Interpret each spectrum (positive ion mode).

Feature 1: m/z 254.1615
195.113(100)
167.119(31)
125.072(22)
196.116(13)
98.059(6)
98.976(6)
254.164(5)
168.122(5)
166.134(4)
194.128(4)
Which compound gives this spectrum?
[M+H]+ of C11H19N5O2; a weak lead is Verpacamide A, NC(N)=NCCCC1NC(=O)C2CCCN2C1=O or something close to it. Likely class: Carboxylic acids and derivatives. Confidence 0.65. Eluted at 17 s.
Structure candidates for C11H19N5O2 [M+H]+, most likely first: Verpacamide A, NC(N)=NCCCC1NC(=O)C2CCCN2C1=O 0.65 | something else 0.35

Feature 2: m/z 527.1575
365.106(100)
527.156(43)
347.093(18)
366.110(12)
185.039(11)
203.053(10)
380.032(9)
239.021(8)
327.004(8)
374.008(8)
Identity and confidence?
Mass differences fit C6H10O5 to 365.106, C6H12O6 to 347.093. Ion C18H32NaO16+, likely [M+Na]+ of C18H32O16; structure open. Likely class: Organooxygen compounds. Confidence 0.74. Eluted at 19 s.

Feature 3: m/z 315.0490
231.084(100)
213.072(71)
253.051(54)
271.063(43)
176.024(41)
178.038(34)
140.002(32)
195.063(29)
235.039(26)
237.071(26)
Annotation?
The ion is C16H11O7+. A better scan would help confirm this. Some main peaks are unassigned, so the spectrum may be mixed. Eluted at 21 s.

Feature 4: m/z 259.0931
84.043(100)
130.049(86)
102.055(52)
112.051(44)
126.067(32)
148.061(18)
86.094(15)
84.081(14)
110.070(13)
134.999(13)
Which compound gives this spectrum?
Mass differences fit C5H7NO3 to 130.049. Ion formula probably C10H15N2O6+. Likely class: Carboxylic acids and derivatives. Confidence 0.54. Eluted at 23 s.

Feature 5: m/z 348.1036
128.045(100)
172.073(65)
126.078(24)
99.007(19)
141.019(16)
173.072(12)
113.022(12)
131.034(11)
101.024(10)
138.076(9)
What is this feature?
Mass differences fit C6H8O6 to 172.073. [M+H]+ of C12H17N3O9; probably Cc1ncc([N+](=O)[O-])n1CCOC1OC(C(=O)O)C(O)C(O)C1O or a near isomer. Likely class: Organooxygen compounds. Confidence 0.74. Eluted at 24 s.
Structure candidates for C12H17N3O9 [M+H]+, most likely first: Cc1ncc([N+](=O)[O-])n1CCOC1OC(C(=O)O)C(O)C(O)C1O 0.74 | something else 0.26

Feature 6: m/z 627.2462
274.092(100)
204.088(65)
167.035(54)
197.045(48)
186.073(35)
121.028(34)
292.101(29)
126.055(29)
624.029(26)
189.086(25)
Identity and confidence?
Not annotated. Eluted at 37 s.

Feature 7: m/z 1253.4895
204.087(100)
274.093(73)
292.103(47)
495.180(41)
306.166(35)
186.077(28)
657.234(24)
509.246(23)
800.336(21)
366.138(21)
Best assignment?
No confident match or formula. Eluted at 41 s.

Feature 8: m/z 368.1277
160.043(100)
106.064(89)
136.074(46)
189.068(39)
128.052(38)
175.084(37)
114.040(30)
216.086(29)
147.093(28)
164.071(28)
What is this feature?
Ion C16H22N3O5S+, likely [M+H]+ of C16H21N3O5S; structure open. Likely class: Carboxylic acids and derivatives. Confidence 0.85. Eluted at 45 s.
Structure candidates for C16H21N3O5S [M+H]+, most likely first: CC1(C)SC(C(NC(=O)C(N)c2ccccc2)C(=O)O)NC1C(=O)O 0.53 | something else 0.47

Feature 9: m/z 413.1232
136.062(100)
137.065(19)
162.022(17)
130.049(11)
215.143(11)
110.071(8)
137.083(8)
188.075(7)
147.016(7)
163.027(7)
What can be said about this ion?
Ion C15H21N6O6S+, likely [M+H]+ of C15H20N6O6S; structure open. Likely class: 5'-deoxyribonucleosides. A better scan would help confirm this. Confidence 0.87. Eluted at 46 s.
Structure candidates for C15H20N6O6S [M+H]+, most likely first: CC(=O)NC(CSCC1OC(n2cnc3c(N)ncnc32)C(O)C1O)C(=O)O (in silico) 0.16 | something else 0.84

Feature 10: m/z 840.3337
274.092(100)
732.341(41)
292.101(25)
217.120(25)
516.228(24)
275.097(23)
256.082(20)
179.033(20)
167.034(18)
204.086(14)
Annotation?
Mass differences fit C12H20O10 to 516.228. Eluted at 47 s.

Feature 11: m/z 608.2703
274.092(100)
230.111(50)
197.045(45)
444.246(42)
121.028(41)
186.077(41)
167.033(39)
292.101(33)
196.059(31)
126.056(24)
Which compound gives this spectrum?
By mass alone: 126.056 C6H8NO2+. Eluted at 51 s.

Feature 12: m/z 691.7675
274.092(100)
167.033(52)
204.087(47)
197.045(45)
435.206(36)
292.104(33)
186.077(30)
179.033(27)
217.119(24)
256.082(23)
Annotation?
Unknown. Eluted at 52 s.

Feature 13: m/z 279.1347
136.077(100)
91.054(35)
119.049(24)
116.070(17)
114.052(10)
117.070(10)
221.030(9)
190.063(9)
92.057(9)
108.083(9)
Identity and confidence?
Peaks explained: 119.049 C8H7O+, 116.070 C5H10NO2+, 91.054 C7H7+. Ion formula probably C14H19N2O4+. Eluted at 54 s.

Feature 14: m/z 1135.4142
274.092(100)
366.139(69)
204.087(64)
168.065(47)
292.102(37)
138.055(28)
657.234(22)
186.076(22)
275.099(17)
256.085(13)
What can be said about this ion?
Unknown. Eluted at 55 s.

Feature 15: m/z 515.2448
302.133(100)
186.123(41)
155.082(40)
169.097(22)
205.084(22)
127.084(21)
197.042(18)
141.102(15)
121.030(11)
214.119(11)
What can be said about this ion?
Ion C21H35N6O9+, likely [M+H]+ of C21H34N6O9; structure open. Likely class: Carboxylic acids and derivatives. A better scan would help confirm this. Confidence 0.90. Eluted at 61 s.
Structure candidates for C21H34N6O9 [M+H]+, most likely first: CC(C)C(NC(=O)C(N)CC(N)=O)C(=O)N1CCCC1C(=O)NCC(=O)NC(CCC(=O)O)C(=O)O (in silico) 0.17 | something else 0.83

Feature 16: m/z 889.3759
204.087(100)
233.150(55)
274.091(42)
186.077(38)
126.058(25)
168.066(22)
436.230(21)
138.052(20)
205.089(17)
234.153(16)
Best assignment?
Ion formula probably C35H61N4O22+. Confidence 0.71. Eluted at 65 s.

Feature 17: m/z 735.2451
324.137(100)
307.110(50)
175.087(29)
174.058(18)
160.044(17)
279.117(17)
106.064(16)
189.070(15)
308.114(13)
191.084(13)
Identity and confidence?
Ion formula probably C32H43N6O10S2+. Likely class: Carboxylic acids and derivatives. Confidence 0.89. Eluted at 76 s.
Structure candidates for C16H21N3O5S [2M+H]+, most likely first: CC1(C)SC(C(NC(=O)C(N)c2ccccc2)C(=O)O)NC1C(=O)O 0.30 | something else 0.70

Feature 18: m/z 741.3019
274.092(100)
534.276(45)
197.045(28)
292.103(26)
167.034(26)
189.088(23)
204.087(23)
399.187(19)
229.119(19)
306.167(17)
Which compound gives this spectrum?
Ranked ion formulas (unconfirmed): C29H49N4O18+ 0.09. Eluted at 94 s.

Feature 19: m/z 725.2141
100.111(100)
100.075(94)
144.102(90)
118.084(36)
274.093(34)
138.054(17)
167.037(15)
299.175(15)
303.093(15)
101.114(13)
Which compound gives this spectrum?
By mass alone: 144.102 C7H14NO2+, 100.111 C6H14N+. Eluted at 98 s.

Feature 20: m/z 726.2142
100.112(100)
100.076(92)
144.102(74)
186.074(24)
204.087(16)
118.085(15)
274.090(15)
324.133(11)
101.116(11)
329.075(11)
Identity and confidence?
By mass alone: 118.085 C5H12NO2+, 100.112 C6H14N+. Eluted at 99 s.

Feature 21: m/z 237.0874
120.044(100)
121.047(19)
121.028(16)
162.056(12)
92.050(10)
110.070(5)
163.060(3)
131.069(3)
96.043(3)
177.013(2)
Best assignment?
Mass differences fit C2H5NO2 to 162.056. Likely 2-[(4-acetamidobenzoyl)amino]acetic acid, CC(=O)Nc1ccc(C(=O)NCC(=O)O)cc1 (C11H12N2O4, [M+H]+). Likely class: Benzene and substituted derivatives. Confidence 0.74. Eluted at 100 s.
Structure candidates for C11H12N2O4 [M+H]+, most likely first: 2-[(4-acetamidobenzoyl)amino]acetic acid, CC(=O)Nc1ccc(C(=O)NCC(=O)O)cc1 0.74 | something else 0.26

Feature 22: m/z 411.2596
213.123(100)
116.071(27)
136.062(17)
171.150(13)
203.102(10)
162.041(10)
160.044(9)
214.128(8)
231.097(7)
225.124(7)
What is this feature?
Assigned ions: 231.097 C9H15N2O5+, 225.124 C11H17N2O3+, 213.123 C10H17N2O3+, 203.102 C8H15N2O4+, 171.150 C9H19N2O+, 116.071 C5H10NO2+. [M+H]+ of C20H34N4O5; a weak lead is CC(C)C(N)C(=O)NC(C(=O)N1CCCC1C(=O)N1CCCC1C(=O)O)C(C)C or something close to it. Likely class: Polypeptides. Confidence 0.69. Eluted at 100 s.
Structure candidates for C20H34N4O5 [M+H]+, most likely first: CC(C)C(N)C(=O)NC(C(=O)N1CCCC1C(=O)N1CCCC1C(=O)O)C(C)C 0.69 | something else 0.31

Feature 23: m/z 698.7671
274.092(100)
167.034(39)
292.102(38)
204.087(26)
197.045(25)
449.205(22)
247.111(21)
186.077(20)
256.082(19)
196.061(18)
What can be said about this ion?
Unassigned. Eluted at 101 s.

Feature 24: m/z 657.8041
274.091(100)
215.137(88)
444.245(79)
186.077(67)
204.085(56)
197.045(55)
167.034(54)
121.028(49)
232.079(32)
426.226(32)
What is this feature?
No confident match or formula. Eluted at 101 s.

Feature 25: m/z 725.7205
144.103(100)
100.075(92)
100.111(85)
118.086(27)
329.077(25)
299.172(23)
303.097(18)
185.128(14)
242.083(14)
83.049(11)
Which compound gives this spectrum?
By mass alone: 144.103 C7H14NO2+, 118.086 C5H12NO2+, 100.111 C6H14N+. Eluted at 102 s.

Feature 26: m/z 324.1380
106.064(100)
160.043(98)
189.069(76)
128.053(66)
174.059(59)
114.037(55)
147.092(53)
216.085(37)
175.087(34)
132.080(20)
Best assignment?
Assigned ions: 160.043 C6H10NO2S+, 106.064 C7H8N+. Likely CC1(C)SC(CNC(=O)C(N)c2ccccc2)NC1C(=O)O (C15H21N3O3S, [M+H]+). Confidence 0.78. Eluted at 104 s.
Structure candidates for C15H21N3O3S [M+H]+, most likely first: CC1(C)SC(CNC(=O)C(N)c2ccccc2)NC1C(=O)O 0.78 | something else 0.22

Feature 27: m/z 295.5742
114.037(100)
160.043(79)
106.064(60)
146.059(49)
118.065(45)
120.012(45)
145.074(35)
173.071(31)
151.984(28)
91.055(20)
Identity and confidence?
By mass alone: 91.055 C7H7+. Eluted at 104 s.

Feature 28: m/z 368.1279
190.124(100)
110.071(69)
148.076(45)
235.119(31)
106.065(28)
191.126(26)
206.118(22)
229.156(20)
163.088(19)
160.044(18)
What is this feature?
Ion C16H22N3O5S+, likely [M+H]+ of C16H21N3O5S; structure open. A better scan would help confirm this. Confidence 0.70. Eluted at 104 s.
Structure candidates for C16H21N3O5S [M+H]+, most likely first: CC1(C)SC(C(NC(=O)C(N)c2ccccc2)C(=O)O)NC1C(=O)O 0.28 | something else 0.72

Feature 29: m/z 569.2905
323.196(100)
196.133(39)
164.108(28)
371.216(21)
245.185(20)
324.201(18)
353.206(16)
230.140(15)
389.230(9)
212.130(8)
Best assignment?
Mass differences fit C12H20O10 to 245.185. By mass alone: 164.108 C10H14NO+. Eluted at 106 s.

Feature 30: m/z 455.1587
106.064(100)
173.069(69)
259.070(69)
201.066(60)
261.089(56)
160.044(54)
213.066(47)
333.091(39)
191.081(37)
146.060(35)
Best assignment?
Fragment formulas: 333.091 C16H17N2O4S+, 201.066 C11H9N2O2+, 173.069 C10H9N2O+, 106.064 C7H8N+. Ion C19H27N4O7S+, likely [M+H]+ of C19H26N4O7S; structure open. Confidence 0.80. Eluted at 107 s.
Structure candidates for C19H26N4O7S [M+H]+, most likely first: CC1(C)SC(C(NC(=O)C(N)c2ccccc2)C(=O)NC(CO)C(=O)O)NC1C(=O)O (in silico) 0.15 | something else 0.85

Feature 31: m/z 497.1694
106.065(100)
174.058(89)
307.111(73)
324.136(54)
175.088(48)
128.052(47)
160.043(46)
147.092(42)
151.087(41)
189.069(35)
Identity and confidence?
Reads as calcium adduct ion (CaC17H35N3O9S+). Confidence 0.57. Eluted at 109 s.

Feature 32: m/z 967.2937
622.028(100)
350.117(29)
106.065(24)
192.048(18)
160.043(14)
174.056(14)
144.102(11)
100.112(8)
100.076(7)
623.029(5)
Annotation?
By mass alone: 106.065 C7H8N+, 100.112 C6H14N+. Eluted at 109 s.

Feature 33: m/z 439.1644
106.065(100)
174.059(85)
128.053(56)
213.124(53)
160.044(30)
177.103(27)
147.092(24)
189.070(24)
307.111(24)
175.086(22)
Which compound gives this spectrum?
Ion C19H27N4O6S+, likely [M+H]+ of C19H26N4O6S; structure open. Likely class: Carboxylic acids and derivatives. A better scan would help confirm this. Confidence 0.78. Eluted at 110 s.

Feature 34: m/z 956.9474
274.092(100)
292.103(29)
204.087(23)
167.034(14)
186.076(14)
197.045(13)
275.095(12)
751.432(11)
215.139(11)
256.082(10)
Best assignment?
No annotation. Eluted at 112 s.

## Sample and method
Source: Mus musculus
MS platform: impact
Genotype: ApoE knockout
Material: feces
Study: ApoE-Knockout Mice Hypoxia Antibiotics
